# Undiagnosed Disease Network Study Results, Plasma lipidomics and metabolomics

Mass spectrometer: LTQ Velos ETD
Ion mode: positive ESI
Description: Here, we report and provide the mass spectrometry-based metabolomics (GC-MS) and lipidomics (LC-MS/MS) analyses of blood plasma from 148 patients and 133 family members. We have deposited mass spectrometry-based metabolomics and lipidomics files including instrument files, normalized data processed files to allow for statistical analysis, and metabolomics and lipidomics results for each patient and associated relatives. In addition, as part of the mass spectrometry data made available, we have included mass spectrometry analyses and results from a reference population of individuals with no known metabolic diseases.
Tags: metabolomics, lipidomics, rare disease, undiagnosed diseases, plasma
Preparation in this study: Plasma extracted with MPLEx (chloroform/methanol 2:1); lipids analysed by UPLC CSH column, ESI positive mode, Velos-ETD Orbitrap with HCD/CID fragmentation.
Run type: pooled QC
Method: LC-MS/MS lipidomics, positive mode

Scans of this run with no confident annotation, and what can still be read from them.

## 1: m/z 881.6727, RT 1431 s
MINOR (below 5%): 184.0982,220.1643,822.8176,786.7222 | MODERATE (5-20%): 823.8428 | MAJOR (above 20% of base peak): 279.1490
Likely the lipid PC 42:5 (C50H90NO8P, [M+NH4]+). A better scan would help confirm this.

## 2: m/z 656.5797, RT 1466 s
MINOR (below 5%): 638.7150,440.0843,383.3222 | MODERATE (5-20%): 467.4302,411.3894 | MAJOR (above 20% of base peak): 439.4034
The ion is C39H78NO6+. A better scan would help confirm this.

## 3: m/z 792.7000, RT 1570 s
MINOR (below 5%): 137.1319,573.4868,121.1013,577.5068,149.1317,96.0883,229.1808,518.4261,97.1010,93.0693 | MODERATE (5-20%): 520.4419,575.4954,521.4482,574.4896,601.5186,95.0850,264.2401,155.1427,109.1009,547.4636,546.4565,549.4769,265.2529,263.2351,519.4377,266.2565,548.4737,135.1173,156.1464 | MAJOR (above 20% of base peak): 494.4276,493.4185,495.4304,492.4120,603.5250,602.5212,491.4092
Small ions: 155.1427 C10H19O+, 109.1009 C8H13+, 95.0850 C7H11+. No confident formula. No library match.

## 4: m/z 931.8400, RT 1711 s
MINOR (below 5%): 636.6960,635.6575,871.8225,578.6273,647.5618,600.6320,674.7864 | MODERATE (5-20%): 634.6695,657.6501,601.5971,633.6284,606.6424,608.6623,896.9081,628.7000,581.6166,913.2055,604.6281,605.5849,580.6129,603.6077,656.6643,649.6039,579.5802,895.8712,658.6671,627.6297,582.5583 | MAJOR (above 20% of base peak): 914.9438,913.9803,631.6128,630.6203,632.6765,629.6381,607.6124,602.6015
The ion is C58H111N2O6+. Another ion of the same compound would help confirm this.

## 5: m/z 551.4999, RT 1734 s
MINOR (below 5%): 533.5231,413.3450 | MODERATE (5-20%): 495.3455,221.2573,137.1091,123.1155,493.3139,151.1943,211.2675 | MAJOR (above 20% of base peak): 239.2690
The ion is C35H67O4+. A better scan would help confirm this.

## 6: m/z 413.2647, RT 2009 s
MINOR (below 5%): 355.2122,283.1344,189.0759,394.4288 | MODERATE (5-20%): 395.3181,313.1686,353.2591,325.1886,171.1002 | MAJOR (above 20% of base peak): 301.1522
Tentative composition C24H38NaO4+. Another ion of the same compound would help confirm this.
